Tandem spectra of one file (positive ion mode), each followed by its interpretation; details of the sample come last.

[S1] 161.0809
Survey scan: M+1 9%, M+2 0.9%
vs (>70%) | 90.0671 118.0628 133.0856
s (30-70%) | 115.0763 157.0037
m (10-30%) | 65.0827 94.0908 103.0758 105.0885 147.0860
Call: Likely formula C7H12O4 ([M+H]+, ion C7H13O4+). This scan alone may not settle the call. (p = 0.71). Retention 13.7 min. Energy setting: 15.
Peaks: 103.0758 C5H11O2+ loss of C2H2O2; 115.0763 C6H11O2+ loss of CH2O2; 133.0856 C6H13O3+ loss of CO

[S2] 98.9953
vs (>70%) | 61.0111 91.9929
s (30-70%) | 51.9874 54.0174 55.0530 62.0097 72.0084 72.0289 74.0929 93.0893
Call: No confident match or formula. The spectrum may be mixed. Retention 9.2 min. Energy setting: 15.

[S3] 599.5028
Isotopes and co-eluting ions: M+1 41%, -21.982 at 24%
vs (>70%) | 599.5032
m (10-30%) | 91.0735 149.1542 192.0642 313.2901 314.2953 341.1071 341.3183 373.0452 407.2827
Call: Tentative composition C37H68NaO4+. This ion alone may not settle the call. Retention 12.4 min. Energy setting: 15.

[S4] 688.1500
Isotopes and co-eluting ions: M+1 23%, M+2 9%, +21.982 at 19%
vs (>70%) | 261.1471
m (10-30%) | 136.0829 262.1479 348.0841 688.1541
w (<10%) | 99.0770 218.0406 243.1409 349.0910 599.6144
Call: [M+H]+ of C21H35N7O13P2S; best candidate, uncertain: 3'-Dephosphocoenzyme A, CC(C)(COP(=O)(O)OP(=O)(O)OCC1OC(n2cnc3c(N)ncnc32)C(O)C1O)C(O)C(=O)NCCC(=O)NCCS. This scan alone may not settle the call. (p = 0.58). Retention 14.4 min. Energy setting: 15.
Possible structures for C21H35N7O13P2S [M+H]+ (probability): 3'-Dephosphocoenzyme A, CC(C)(COP(=O)(O)OP(=O)(O)OCC1OC(n2cnc3c(N)ncnc32)C(O)C1O)C(O)C(=O)NCCC(=O)NCCS (58%); none of these (42%)

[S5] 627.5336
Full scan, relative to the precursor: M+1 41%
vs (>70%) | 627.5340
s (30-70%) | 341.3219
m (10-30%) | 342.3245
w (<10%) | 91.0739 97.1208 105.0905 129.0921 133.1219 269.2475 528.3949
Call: Tentative composition C41H71O4+. Retention 14.3 min. Energy setting: 15.
Peaks: 91.0739 C4H11O2+; 105.0905 C5H13O2+; 129.0921 C7H13O2+; 133.1219 C7H17O2+; 269.2475 C17H33O2+; 341.3219 C25H41+; 627.5340 C41H71O4+ precursor

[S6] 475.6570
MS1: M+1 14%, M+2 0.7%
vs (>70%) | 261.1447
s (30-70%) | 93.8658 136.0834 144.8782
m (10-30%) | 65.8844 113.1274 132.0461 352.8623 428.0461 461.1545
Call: Likely multiply charged ion. This ion alone may not settle the call. (p = 0.90). Retention 9.6 min. Energy setting: 15.

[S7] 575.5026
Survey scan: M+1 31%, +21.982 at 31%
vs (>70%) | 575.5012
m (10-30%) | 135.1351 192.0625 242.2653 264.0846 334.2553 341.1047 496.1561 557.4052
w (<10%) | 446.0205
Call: No confident match or formula. Retention 13.1 min. Energy setting: 15.

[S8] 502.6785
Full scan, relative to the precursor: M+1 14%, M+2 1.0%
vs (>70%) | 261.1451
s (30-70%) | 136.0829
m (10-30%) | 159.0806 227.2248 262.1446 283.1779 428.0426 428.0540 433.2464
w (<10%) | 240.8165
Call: Likely multiply charged ion. This ion alone may not settle the call. (p = 0.90). Retention 10.5 min. Energy setting: 15.

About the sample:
Instrument: Waters SYNAPT G2-S
